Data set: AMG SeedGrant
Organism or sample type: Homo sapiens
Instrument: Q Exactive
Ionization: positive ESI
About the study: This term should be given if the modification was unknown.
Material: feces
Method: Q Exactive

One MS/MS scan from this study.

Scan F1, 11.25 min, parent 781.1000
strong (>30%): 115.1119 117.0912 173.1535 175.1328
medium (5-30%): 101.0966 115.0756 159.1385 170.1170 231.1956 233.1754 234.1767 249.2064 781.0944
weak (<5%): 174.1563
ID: Small ions: 159.1385 C9H19O2+, 117.0912 C6H13O2+, 115.1119 C7H15O+, 115.0756 C6H11O2+, 101.0966 C6H13O+.
